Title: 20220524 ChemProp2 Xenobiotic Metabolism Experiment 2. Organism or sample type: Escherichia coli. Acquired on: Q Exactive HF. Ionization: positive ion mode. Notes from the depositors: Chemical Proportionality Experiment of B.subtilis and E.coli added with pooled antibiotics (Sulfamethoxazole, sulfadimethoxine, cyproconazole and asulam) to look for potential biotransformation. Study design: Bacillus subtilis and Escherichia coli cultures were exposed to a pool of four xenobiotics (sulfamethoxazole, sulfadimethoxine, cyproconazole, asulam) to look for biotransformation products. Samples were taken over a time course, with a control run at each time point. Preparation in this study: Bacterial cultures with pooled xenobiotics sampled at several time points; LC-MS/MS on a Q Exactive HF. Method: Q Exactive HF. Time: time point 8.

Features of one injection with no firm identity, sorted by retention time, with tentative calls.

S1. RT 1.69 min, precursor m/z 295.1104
# major (>25%)
247.1075 [C13H15N2O3+ (CH4S lost)]
# moderate (5-25%)
70.0406,85.0402 [C3H5N2O+],107.0491 [C7H7O+ (C7H12N2O2S lost)],141.0659 [C6H9N2O2+ (C8H10OS lost)],202.0854 [C12H12NO2+ (C2H7NOS lost)],219.1128 [C12H15N2O2+ (C2H4OS lost)],224.9142,225.0419,231.1123 [C13H15N2O2+ (CH4OS lost)]
Call: Likely CSCCC1NC(=O)C(Cc2ccc(O)cc2)NC1=O or a close isomer (C14H18N2O3S, [M+H]+). Class: Carboxylic acids and derivatives. Confidence 0.76.
Ranked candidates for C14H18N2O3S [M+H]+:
  CSCCC1NC(=O)C(Cc2ccc(O)cc2)NC1=O, p=0.76
  something else, p=0.24

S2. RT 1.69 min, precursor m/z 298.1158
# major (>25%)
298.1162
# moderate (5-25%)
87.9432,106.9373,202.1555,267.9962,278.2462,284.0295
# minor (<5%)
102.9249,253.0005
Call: Ion formula C14H17N3NaO3+; adduct and structure open. This ion alone may not settle the call.

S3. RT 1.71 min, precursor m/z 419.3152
# major (>25%)
57.0705 [C4H9+],71.0861 [C5H11+],85.1016 [C6H13+],149.0234 [C8H5O3+]
# moderate (5-25%)
63.0027,150.9536,222.9689,233.8024,409.7732
Call: Likely formula C26H42O4 ([M+H]+, ion C26H43O4+). Class: Benzene and substituted derivatives. Confidence 0.97.
Ranked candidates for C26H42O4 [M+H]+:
  Diisononyl phthalate, CC(C)CCCCCCOC(=O)c1ccccc1C(=O)OCCCCCCC(C)C, p=0.30
  Bis(3,5,5-trimethylhexyl) phthalate, CC(CCOC(=O)c1ccccc1C(=O)OCCC(C)CC(C)(C)C)CC(C)(C)C, p=0.05
  bis(2,4-dimethylheptyl) benzene-1,2-dicarboxylate, CCCC(C)CC(C)COC(=O)c1ccccc1C(=O)OCC(C)CC(C)CCC, p=0.03
  something else, p=0.62

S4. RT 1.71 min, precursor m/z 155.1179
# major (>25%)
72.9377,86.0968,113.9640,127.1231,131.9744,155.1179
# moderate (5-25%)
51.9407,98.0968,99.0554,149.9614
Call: Ion formula C8H15N2O+; adduct and structure open. A better scan would help confirm this.

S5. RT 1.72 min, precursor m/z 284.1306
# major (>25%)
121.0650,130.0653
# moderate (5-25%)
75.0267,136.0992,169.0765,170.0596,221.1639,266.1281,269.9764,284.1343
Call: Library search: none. Ranked ion formulas (unconfirmed): C14H22NO3S+ (score 0.11, explains 55%). Low-mass fragments fit 121.0650 C8H9O+.

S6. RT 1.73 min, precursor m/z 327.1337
# major (>25%)
107.0494 [C7H7O+],136.0757 [C8H10NO+ (C10H9NO3 lost)]
# moderate (5-25%)
114.0425,221.0916 [C11H13N2O3+ (C7H6O lost)],224.9068,299.1388 [C17H19N2O3+ (CO lost)],309.0379,327.1368 [C18H19N2O4+ precursor]
Call: Likely O=C1NC(Cc2ccc(O)cc2)C(=O)NC1Cc1ccc(O)cc1 or a close isomer (C18H18N2O4, [M+H]+). Class: Carboxylic acids and derivatives. Confidence 0.77.
Ranked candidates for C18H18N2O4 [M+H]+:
  O=C1NC(Cc2ccc(O)cc2)C(=O)NC1Cc1ccc(O)cc1, p=0.77
  something else, p=0.23

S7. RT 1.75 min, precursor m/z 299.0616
# major (>25%)
299.0611 [C12H16N2O3PS+ precursor]
# moderate (5-25%)
84.8893,91.0575 [C4H11S+],224.9084,283.0298 [C11H12N2O3PS+ (CH4 lost)]
# minor (<5%)
70.0700
Call: Ion formula probably C12H16N2O3PS+. Confidence 0.54.

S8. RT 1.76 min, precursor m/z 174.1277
# major (>25%)
132.0809 [C9H10N+ (C3H6 lost)],174.1276 [C12H16N+ precursor]
# moderate (5-25%)
118.0650 [C8H8N+ (C4H8 lost)],159.1041 [C11H13N+•]
# minor (<5%)
57.0341,91.0542 [C7H7+ (C5H9N lost)],144.0804 [C10H10N+ (C2H6 lost)],145.0884 [C10H11N+•],146.0812,158.0964 [C11H12N+ (CH4 lost)]
Call: Likely 2,2,4-Trimethyl-1,2-dihydroquinoline, CC1=CC(C)(C)Nc2ccccc21 (C12H15N, [M+H]+). Confidence 0.74.
Ranked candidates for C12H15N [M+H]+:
  2,2,4-Trimethyl-1,2-dihydroquinoline, CC1=CC(C)(C)Nc2ccccc21, p=0.74
  something else, p=0.26
